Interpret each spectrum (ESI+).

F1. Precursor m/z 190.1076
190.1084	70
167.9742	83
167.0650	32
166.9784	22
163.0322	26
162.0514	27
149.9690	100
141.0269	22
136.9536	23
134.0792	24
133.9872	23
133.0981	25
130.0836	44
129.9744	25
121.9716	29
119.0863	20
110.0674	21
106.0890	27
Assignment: Tentative composition C8H16NO4+. Some main peaks are unassigned, so the spectrum may be mixed. Observed at 2.2 min.

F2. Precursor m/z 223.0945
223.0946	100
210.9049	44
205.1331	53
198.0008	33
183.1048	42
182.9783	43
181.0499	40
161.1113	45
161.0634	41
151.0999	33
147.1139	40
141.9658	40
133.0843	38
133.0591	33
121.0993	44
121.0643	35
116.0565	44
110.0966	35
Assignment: Tentative composition C10H16NaO4+. Some main peaks are unassigned, so the spectrum may be mixed. Observed at 2.3 min.

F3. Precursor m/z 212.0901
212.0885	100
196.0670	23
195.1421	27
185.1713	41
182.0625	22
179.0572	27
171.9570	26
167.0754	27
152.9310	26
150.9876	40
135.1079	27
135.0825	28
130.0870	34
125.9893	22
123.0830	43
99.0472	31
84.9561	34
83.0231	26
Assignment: Tentative composition C8H15NNaO4+. This ion alone may not settle the call. Some main peaks are unassigned, so the spectrum may be mixed. Observed at 2.4 min.

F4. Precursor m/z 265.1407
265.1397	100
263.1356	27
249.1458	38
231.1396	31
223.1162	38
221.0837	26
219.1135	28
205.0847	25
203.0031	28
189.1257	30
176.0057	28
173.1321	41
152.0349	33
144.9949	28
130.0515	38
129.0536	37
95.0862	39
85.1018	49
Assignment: Tentative composition C13H22NaO4+. This ion alone may not settle the call. Observed at 2.4 min.

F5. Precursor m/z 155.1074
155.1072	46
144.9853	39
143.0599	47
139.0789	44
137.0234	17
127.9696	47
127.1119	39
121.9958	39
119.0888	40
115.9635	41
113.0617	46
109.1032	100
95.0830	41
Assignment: Likely formula C9H14O2 ([M+H]+, ion C9H15O2+). Observed at 2.4 min.

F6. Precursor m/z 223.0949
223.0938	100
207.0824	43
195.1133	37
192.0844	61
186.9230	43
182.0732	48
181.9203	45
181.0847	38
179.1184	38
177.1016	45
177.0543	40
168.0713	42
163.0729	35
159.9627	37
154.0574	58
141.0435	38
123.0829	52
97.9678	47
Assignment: Tentative composition C10H16NaO4+. A better scan would help confirm this. Some main peaks are unassigned, so the spectrum may be mixed. Observed at 2.3 min.

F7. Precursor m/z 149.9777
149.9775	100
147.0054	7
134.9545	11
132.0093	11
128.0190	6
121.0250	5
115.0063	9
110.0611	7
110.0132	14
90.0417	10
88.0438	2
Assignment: Tentative composition C4H5ClNOS+. Observed at 2.2 min.

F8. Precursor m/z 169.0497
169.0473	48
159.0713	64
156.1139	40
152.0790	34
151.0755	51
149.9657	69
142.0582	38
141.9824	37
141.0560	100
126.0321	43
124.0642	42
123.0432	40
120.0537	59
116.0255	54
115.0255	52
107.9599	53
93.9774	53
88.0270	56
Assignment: Likely formula C8H8O4 ([M+H]+, ion C8H9O4+). Some main peaks are unassigned, so the spectrum may be mixed. Observed at 2.2 min.

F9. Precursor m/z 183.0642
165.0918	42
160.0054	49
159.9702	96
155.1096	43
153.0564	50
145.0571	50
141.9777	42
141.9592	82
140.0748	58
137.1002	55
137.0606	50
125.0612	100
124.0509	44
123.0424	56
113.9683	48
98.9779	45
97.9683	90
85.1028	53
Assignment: Tentative composition C9H11O4+. The call may need more than this one scan. Some main peaks are unassigned, so the spectrum may be mixed. Observed at 2.4 min.

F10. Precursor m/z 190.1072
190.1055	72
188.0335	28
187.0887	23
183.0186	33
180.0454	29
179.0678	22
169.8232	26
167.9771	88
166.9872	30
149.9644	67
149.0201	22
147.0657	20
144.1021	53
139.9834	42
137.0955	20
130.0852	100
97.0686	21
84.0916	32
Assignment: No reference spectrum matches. No confident formula. Mass differences fit CH2O2 to 144.1021, C2H4O2 to 130.0852. Observed at 2.3 min.

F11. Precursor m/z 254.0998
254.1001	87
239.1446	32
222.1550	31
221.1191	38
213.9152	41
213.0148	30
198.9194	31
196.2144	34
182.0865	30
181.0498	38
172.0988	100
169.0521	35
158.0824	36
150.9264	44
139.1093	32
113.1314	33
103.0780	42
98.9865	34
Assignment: Tentative composition C10H17NNaO5+. This ion alone may not settle the call. Some main peaks are unassigned, so the spectrum may be mixed. Observed at 2.3 min.

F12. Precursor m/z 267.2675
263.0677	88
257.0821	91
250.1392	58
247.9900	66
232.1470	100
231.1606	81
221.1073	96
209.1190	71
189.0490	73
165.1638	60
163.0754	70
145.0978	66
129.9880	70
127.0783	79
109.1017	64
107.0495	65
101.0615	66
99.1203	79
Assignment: Tentative composition C18H35O+. A better scan would help confirm this. Some main peaks are unassigned, so the spectrum may be mixed. Observed at 2.2 min.

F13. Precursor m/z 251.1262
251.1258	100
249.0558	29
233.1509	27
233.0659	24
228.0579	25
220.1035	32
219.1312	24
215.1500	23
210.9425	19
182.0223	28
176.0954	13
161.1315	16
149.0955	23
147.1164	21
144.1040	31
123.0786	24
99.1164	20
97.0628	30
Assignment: Tentative composition C12H20NaO4+. A better scan would help confirm this. Observed at 2.4 min.

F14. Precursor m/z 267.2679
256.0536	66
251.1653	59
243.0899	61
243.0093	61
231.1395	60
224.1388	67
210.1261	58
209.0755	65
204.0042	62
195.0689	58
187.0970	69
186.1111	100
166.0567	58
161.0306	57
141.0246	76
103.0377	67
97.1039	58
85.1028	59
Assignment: Tentative composition C18H35O+. Some main peaks are unassigned, so the spectrum may be mixed. Observed at 2.2 min.

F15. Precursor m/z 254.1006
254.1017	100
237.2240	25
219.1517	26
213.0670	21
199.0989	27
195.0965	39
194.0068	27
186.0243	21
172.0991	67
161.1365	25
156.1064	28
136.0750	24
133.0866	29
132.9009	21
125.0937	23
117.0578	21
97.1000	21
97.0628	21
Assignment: Tentative composition C10H17NNaO5+. This ion alone may not settle the call. Some main peaks are unassigned, so the spectrum may be mixed. Observed at 2.2 min.

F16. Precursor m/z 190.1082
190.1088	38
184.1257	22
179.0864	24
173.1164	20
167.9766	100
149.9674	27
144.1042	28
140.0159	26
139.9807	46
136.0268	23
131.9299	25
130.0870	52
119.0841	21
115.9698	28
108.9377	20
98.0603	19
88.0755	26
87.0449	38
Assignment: Tentative composition C8H16NO4+. Some main peaks are unassigned, so the spectrum may be mixed. Observed at 2.2 min.

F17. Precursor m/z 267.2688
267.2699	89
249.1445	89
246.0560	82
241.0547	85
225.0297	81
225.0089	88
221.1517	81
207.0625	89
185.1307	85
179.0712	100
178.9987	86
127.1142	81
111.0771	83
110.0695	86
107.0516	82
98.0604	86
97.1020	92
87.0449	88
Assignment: Tentative composition C18H35O+. A better scan would help confirm this. Some main peaks are unassigned, so the spectrum may be mixed. Observed at 2.3 min.

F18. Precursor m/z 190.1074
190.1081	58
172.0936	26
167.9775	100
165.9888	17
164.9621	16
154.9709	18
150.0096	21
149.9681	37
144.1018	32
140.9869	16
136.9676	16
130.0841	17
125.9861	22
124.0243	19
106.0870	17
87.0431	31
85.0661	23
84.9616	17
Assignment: The ion is C8H16NO4+. Some main peaks are unassigned, so the spectrum may be mixed. Observed at 2.4 min.

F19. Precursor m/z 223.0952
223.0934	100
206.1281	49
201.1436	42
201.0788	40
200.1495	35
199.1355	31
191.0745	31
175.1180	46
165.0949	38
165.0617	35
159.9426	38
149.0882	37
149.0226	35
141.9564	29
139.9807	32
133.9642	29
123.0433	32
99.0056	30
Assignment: Tentative composition C10H16NaO4+. A better scan would help confirm this. Some main peaks are unassigned, so the spectrum may be mixed. Observed at 2.4 min.

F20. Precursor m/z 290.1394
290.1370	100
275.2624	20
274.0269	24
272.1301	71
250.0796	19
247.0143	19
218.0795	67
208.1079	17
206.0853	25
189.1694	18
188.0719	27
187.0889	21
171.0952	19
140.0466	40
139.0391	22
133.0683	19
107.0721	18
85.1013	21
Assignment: Tentative composition C16H20NO4+. A better scan would help confirm this. Observed at 2.4 min.

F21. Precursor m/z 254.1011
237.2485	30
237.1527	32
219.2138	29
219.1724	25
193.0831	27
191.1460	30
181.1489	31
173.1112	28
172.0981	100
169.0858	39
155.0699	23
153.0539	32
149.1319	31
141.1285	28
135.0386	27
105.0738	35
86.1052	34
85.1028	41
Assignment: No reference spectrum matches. No confident formula. Observed at 2.4 min.

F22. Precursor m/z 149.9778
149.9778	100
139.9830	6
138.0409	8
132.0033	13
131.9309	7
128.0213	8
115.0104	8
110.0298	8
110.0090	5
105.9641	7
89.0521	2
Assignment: Tentative composition C4H5ClNOS+. Observed at 2.3 min.

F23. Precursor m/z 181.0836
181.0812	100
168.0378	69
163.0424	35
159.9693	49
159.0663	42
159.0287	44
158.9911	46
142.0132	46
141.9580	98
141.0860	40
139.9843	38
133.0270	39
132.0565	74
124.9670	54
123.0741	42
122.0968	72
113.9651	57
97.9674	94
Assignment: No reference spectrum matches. No confident formula. Observed at 2.3 min.

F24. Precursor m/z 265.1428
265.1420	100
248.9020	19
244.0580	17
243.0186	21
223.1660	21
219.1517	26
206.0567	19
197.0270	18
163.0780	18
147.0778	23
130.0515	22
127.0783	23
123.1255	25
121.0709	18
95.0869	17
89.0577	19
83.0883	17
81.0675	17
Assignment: Tentative composition C15H21O4+. A better scan would help confirm this. Some main peaks are unassigned, so the spectrum may be mixed. Observed at 2.4 min.

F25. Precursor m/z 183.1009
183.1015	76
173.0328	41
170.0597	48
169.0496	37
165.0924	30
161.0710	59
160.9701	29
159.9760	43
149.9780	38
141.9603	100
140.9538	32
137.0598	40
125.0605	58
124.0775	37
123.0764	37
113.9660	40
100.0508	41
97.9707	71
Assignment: The ion is C10H15O3+. A better scan would help confirm this. Some main peaks are unassigned, so the spectrum may be mixed. Observed at 2.4 min.

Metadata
Sample origin: Homo sapiens
Acquired on: maXis
Preparation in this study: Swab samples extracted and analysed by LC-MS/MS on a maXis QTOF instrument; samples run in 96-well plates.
Material: skin of right hand
Title: Amazon skin and environmental samples
Accession: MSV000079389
